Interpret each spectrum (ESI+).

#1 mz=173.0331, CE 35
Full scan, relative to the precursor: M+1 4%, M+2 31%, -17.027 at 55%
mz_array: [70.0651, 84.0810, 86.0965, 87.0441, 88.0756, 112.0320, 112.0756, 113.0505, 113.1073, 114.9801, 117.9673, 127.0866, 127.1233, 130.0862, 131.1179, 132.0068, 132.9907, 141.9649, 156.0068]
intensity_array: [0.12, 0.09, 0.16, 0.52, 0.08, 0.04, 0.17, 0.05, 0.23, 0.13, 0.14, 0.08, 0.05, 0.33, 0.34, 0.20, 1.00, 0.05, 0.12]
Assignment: Mass differences fit NH3 to 156.0068. It comes off at 345 s.

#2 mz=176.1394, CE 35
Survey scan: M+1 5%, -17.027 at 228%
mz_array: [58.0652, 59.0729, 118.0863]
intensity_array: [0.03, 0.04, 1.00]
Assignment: Best ion formula, uncertain: C7H18N3O2+. It comes off at 345 s.
Assigned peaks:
  118.0863 C5H12NO2+ loss of C2H6N2

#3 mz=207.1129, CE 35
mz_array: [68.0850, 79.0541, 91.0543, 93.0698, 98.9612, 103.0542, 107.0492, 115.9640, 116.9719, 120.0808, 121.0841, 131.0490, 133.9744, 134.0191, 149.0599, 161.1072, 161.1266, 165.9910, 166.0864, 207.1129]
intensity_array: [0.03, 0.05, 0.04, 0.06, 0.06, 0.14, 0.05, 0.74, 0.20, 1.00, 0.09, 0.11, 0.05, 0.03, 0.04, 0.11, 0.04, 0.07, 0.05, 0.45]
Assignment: Mass differences fit CH2O2 to 161.1072. Low-mass fragments fit 166.0864 C9H12NO2+, 161.1072 C10H13N2+, 120.0808 C8H10N+, 107.0492 C7H7O+, 103.0542 C8H7+, 93.0698 C7H9+, 79.0541 C6H7+. Possible markers: 120.0808 (phenylalanine immonium). It comes off at 336 s.

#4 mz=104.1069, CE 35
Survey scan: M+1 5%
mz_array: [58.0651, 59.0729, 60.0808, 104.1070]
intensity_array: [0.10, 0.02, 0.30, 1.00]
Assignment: [M]+ of C5H14NO, probably Choline, C[N+](C)(C)CCO. Likely class: Organonitrogen compounds. It comes off at 336 s.
Structure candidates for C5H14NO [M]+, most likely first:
  0.72 Choline, C[N+](C)(C)CCO
  0.28 something else
Assigned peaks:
  58.0651 C3H8N+ dimethyliminium
  60.0808 C3H10N+ protonated trimethylamine
  104.1070 precursor

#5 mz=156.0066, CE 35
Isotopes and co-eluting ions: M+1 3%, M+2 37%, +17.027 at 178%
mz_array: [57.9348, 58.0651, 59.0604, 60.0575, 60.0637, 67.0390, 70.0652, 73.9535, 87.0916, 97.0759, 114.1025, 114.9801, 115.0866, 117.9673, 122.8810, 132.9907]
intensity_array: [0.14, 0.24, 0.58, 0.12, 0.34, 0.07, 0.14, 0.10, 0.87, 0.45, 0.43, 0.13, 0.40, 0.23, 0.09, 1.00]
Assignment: Not annotated. It comes off at 346 s.

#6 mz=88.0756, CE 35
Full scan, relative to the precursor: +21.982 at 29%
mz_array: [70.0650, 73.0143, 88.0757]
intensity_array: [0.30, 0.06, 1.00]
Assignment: The ion is C4H10NO+. A better scan would help confirm this. It comes off at 338 s.
Structure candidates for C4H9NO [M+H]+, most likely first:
  0.11 1,2-dimethylaziridin-2-ol, CN1CC1(C)O
  0.09 2-(1-Aziridinyl)ethanol, OCCN1CC1
  0.07 (1-methylaziridin-2-yl)methanol, CN1CC1CO
  0.73 something else
Assigned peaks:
  70.0650 C4H8N+ loss of H2O
  88.0757 precursor

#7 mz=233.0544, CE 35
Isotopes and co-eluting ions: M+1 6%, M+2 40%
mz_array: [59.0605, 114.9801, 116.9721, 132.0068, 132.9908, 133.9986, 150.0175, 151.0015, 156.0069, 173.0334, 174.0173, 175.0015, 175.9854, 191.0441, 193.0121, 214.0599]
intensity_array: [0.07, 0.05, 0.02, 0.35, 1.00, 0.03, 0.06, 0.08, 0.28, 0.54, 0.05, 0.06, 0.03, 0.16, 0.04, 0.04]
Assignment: Mass differences fit C2H2O to 191.0441, C2H4O2 to 173.0334. Low-mass fragments fit 59.0605 C2H7N2+. It comes off at 345 s.

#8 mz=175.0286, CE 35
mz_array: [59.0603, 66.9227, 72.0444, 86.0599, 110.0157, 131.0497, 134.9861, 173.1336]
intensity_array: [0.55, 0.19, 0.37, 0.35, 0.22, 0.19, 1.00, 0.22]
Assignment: Low-mass fragments fit 86.0599 C4H8NO+, 72.0444 C3H6NO+, 59.0603 C2H7N2+. The spectrum may be mixed. It comes off at 347 s.

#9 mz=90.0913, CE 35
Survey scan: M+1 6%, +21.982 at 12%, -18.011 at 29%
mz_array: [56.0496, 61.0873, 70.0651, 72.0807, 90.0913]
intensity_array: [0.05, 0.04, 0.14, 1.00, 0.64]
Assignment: [M+H]+ of C4H11NO; a weak lead is Dimethylethanolamine, CN(C)CCO or something close to it. Likely class: Organonitrogen compounds. It comes off at 330 s.
Structure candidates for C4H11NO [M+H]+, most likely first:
  0.45 Dimethylethanolamine, CN(C)CCO
  0.55 something else
Assigned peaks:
  56.0496 C3H6N+ loss of CH6O
  72.0807 C4H10N+ loss of H2O
  90.0913 precursor

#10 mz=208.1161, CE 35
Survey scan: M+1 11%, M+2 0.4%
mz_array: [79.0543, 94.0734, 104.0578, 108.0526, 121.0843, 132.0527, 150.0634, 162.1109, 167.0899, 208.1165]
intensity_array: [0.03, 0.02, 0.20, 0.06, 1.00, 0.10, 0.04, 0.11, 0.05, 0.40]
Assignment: The ion is C11H15N2O2+. What was isolated is the M+1 isotope of that ion. It comes off at 332 s.

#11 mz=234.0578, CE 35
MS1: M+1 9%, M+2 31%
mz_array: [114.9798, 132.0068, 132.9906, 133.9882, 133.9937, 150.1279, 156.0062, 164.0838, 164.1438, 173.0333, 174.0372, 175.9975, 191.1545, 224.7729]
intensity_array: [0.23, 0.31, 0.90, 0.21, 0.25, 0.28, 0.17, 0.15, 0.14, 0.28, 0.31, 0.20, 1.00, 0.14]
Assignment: Mass differences fit C2H4O2 to 174.0372. It comes off at 347 s.

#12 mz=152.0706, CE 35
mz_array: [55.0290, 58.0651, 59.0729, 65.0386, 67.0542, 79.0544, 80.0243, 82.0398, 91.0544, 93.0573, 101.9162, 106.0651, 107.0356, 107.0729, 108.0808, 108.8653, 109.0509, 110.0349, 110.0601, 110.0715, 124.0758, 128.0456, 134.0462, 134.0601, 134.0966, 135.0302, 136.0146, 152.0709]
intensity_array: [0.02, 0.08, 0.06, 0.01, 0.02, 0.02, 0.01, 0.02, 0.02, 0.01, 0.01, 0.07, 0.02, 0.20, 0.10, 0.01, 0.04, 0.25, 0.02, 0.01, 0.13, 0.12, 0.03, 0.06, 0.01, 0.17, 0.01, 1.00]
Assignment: Likely formula C8H9NO2 ([M+H]+, ion C8H10NO2+). The spectrum may be mixed. It comes off at 337 s.

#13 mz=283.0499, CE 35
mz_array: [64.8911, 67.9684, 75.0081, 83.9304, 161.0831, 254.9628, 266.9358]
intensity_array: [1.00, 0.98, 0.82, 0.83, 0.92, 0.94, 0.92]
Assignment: Likely inorganic or metal-containing ion. It comes off at 324 s.

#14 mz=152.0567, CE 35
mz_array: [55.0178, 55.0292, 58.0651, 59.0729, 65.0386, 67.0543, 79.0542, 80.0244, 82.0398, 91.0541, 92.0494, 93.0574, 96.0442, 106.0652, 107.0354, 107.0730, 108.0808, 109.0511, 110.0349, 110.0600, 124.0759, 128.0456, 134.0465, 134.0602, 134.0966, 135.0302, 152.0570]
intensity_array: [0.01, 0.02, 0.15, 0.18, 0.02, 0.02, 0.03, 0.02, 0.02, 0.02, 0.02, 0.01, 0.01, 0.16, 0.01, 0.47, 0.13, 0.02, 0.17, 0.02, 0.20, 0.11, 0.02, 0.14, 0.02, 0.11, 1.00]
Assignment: Low-mass fragments fit 135.0302 C5H3N4O+, 110.0349 C4H4N3O+, 106.0652 C7H8N+, 79.0542 C6H7+, 58.0651 C3H8N+. The spectrum may be mixed. It comes off at 341 s.

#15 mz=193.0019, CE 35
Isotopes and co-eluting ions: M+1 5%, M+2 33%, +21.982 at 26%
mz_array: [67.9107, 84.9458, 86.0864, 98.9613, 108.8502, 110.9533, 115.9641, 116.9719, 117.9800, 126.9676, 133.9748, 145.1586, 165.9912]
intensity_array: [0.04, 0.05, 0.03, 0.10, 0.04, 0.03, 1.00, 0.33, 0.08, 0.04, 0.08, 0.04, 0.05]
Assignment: Likely inorganic or metal-containing ion. It comes off at 343 s.

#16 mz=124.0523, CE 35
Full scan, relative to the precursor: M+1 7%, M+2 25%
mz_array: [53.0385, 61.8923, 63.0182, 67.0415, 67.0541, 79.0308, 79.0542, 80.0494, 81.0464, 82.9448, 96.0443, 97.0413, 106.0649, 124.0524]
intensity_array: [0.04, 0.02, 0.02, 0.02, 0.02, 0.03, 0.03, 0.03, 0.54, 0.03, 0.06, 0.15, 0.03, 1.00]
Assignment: Mass differences fit HCN to 97.0413, HNCO to 81.0464. Low-mass fragments fit 96.0443 C5H6NO+, 80.0494 C5H6N+, 53.0385 C4H5+. It comes off at 349 s.

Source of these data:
Organism or sample type: Homo sapiens
Mass spectrometer: Thermo Orbitrap Fusion Lumos Tribrid
This injection: clinical group: leukemia; method: HILIC positive mode; material: pre-infusion CD19 CAR-T cells; outcome: Long term responders; sample source: CAR-T cells
Project: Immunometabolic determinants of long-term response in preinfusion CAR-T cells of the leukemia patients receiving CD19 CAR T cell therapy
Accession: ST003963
